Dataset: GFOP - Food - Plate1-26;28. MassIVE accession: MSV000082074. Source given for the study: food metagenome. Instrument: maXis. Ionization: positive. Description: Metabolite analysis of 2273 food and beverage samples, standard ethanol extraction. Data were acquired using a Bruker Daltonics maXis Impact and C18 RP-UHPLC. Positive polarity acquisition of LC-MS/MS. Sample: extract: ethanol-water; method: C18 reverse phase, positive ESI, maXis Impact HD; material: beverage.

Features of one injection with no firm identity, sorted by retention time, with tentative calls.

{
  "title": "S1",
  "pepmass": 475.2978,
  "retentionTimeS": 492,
  "ions": [[251.0461,100.0],[252.0524,12.2],[307.1096,91.6,"C16H20O4P+"],[308.1120,16.0],[363.1727,89.2,"C20H28O4P+"],[364.1763,23.4],[365.1790,4.5],[419.2338,5.6],[420.2332,5.2]]
}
Likely formula C28H43O4P ([M+H]+, ion C28H44O4P+). Class: Organic phosphoric acids and derivatives. (p = 0.90).
Candidates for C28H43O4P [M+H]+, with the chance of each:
  bis(2,4-ditert-butylphenyl) hydrogen phosphate, CC(C)(C)c1ccc(OP(=O)(O)Oc2ccc(C(C)(C)C)cc2C(C)(C)C)c(C(C)(C)C)c1, p=0.30
  bis(2,6-ditert-butylphenyl) hydrogen phosphate, CC(C)(C)c1cccc(C(C)(C)C)c1OP(=O)(O)Oc1c(C(C)(C)C)cccc1C(C)(C)C, p=0.07
  CC(C)(C)CC(C)(C)c1ccc(OP(=O)(O)Oc2ccc(C(C)(C)CC(C)(C)C)cc2)cc1, p=0.04
  bis(3,5-ditert-butylphenyl) hydrogen phosphate, CC(C)(C)c1cc(OP(=O)(O)Oc2cc(C(C)(C)C)cc(C(C)(C)C)c2)cc(C(C)(C)C)c1, p=0.03
  none of these, p=0.56

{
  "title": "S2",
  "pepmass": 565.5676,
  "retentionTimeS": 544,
  "ions": [[281.2943,11.2],[282.2792,100.0,"C18H36NO+"],[283.2841,14.6],[299.3061,16.6,"C18H39N2O+"],[309.3280,17.0,"C20H41N2+"],[310.3104,89.6,"C20H40NO+"],[311.3152,14.4],[327.3380,26.2,"C20H43N2O+"],[328.3439,8.5]]
}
[M+H]+ of C36H72N2O2; a weak lead is N-[2-(hexadecanoylamino)ethyl]octadecanamide, CCCCCCCCCCCCCCCCCC(=O)NCCNC(=O)CCCCCCCCCCCCCCC or something close to it. Class: Fatty Acyls. (p = 0.52).
Candidates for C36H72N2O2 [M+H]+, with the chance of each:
  N-[2-(hexadecanoylamino)ethyl]octadecanamide, CCCCCCCCCCCCCCCCCC(=O)NCCNC(=O)CCCCCCCCCCCCCCC, p=0.43
  none of these, p=0.57

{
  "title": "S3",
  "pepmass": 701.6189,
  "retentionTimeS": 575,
  "ions": [[105.0704,3.4],[131.0860,5.0,"C10H11+"],[355.2997,11.0,"C25H39O+"],[384.3266,100.0,"C26H42NO+"],[385.3300,29.6],[386.3331,3.9],[401.3533,40.6,"C26H45N2O+"],[402.3567,12.3],[665.5981,22.2,"C44H77N2O2+"],[666.6001,11.6]]
}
Tentative composition C44H81N2O4+. Class: Fatty Acyls. (p = 0.67).
Candidates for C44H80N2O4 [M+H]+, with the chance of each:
  CCCCCCC(O)CCCCCCCCCCC(=O)NCc1cccc(CNC(=O)CCCCCCCCCCC(O)CCCCCC)c1, p=0.28
  CCCCCCC(O)CCCCCCCCCCC(=O)NCc1ccc(CNC(=O)CCCCCCCCCCC(O)CCCCCC)cc1, p=0.17
  CCCCCCCC(O)CCCCCCCCCC(=O)NCc1cccc(CNC(=O)CCCCCCCCCC(O)CCCCCCC)c1, p=0.03
  none of these, p=0.52

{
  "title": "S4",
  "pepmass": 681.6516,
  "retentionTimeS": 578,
  "ions": [[100.1136,6.5],[364.3576,20.2,"C24H46NO+"],[365.3611,5.6],[381.3843,100.0,"C24H49N2O+"],[382.3882,25.4],[383.3880,3.3],[645.6293,82.0,"C42H81N2O2+"],[646.6340,43.1],[647.6370,8.2],[663.6406,8.5,"C42H83N2O3+"]]
}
[M+H]+ of C42H84N2O4; a weak lead is CCCCCCC(O)CCCCCCCCCCC(=O)NCCCCCCNC(=O)CCCCCCCCCCC(O)CCCCCC or something close to it. Class: Fatty Acyls. (p = 0.51).
Candidates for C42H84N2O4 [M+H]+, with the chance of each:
  CCCCCCC(O)CCCCCCCCCCC(=O)NCCCCCCNC(=O)CCCCCCCCCCC(O)CCCCCC, p=0.51
  CCCCCCCCC(O)CCCCCCCCC(=O)NCCCCCCNC(=O)CCCCCCCCC(O)CCCCCCCC, p=0.04
  none of these, p=0.45

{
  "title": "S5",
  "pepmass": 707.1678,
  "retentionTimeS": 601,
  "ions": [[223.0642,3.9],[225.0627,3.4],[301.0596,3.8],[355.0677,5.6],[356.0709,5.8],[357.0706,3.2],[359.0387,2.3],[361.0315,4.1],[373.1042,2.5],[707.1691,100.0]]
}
Reads as siloxane background ion. A better scan would help confirm this. (p = 0.93)

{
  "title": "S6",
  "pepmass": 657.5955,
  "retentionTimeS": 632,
  "ions": [[105.0713,12.6],[355.3018,9.2],[358.3116,100.0,"C24H40NO+"],[359.3112,21.2],[375.3372,27.4,"C24H43N2O+"],[384.3269,74.4,"C26H42NO+"],[385.3310,21.3],[401.3512,18.7],[639.5839,15.5,"C42H75N2O2+"],[640.5858,10.8]]
}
Tentative composition C42H77N2O3+. (p = 0.61)

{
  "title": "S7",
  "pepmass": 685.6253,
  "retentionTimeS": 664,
  "ions": [[105.0709,8.9,"C8H9+"],[355.3001,7.9,"C25H39O+"],[384.3264,56.3,"C26H42NO+"],[385.3295,18.7],[386.3422,100.0,"C26H44NO+"],[387.3468,24.7],[401.3530,19.5,"C26H45N2O+"],[403.3677,19.3],[667.6149,19.7,"C44H79N2O2+"],[668.6190,10.2]]
}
Tentative composition C44H81N2O3+. (p = 0.59).
Candidates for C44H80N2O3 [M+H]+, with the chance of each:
  CCCCCCCCCCCCCCCCCC(=O)NCc1cccc(CNC(=O)CCCCCCCCCCC(O)CCCCCC)c1, p=0.26
  none of these, p=0.74

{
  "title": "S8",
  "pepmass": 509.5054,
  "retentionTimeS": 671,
  "ions": [[226.2178,25.4,"C14H28NO+"],[253.2619,7.0],[254.2489,100.0,"C16H32NO+"],[255.2515,18.1],[271.2724,14.3],[281.2956,19.0,"C18H37N2+"],[282.2792,82.5,"C18H36NO+"],[283.2865,20.6],[299.3029,15.1],[310.3114,29.0,"C20H40NO+"]]
}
[M+H]+ of C32H64N2O2; a weak lead is N-[2-(tetradecanoylamino)ethyl]hexadecanamide, CCCCCCCCCCCCCCCC(=O)NCCNC(=O)CCCCCCCCCCCCC or something close to it. Class: Fatty Acyls. (p = 0.50).
Candidates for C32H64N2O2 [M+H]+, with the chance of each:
  N-[2-(tetradecanoylamino)ethyl]hexadecanamide, CCCCCCCCCCCCCCCC(=O)NCCNC(=O)CCCCCCCCCCCCC, p=0.50
  none of these, p=0.50

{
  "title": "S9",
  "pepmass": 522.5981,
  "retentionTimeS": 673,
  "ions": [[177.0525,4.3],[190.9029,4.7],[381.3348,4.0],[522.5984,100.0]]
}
Tentative composition C36H76N+. A better scan would help confirm this.

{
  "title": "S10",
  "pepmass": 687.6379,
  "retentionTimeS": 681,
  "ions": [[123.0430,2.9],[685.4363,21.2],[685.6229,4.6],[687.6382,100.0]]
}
Ion formula C42H84N2NaO3+; adduct and structure open. Another ion of the same compound would help confirm this.

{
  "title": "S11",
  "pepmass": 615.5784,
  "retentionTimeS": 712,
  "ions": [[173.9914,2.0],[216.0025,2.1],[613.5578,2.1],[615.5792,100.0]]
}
Tentative composition C38H76N2NaO2+. Another ion of the same compound would help confirm this.

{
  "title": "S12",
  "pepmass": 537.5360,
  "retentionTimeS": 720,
  "ions": [[254.2497,1.7],[281.2950,14.3,"C18H37N2+"],[282.2793,100.0,"C18H36NO+"],[283.2827,19.4],[284.2850,2.0],[299.3056,19.3,"C18H39N2O+"],[300.3101,4.7],[310.3086,1.0],[537.5358,3.2,"C34H69N2O2+ precursor"]]
}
[M+H]+ of C34H68N2O2; a weak lead is N-[2-(hexadecanoylamino)ethyl]hexadecanamide, CCCCCCCCCCCCCCCC(=O)NCCNC(=O)CCCCCCCCCCCCCCC or something close to it. Class: Fatty Acyls. (p = 0.68).
Candidates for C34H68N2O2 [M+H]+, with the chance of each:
  N-[2-(hexadecanoylamino)ethyl]hexadecanamide, CCCCCCCCCCCCCCCC(=O)NCCNC(=O)CCCCCCCCCCCCCCC, p=0.68
  none of these, p=0.32

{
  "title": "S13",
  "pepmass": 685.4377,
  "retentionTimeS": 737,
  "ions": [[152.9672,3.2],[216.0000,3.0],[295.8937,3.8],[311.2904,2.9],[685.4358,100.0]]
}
Reads as siloxane background ion. A better scan would help confirm this. (p = 0.93)

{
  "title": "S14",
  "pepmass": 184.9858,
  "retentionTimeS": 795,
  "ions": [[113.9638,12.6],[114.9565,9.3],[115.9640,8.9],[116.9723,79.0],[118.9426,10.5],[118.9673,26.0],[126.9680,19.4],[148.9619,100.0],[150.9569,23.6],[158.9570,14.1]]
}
Reads as inorganic or metal-containing ion. (p = 0.80)
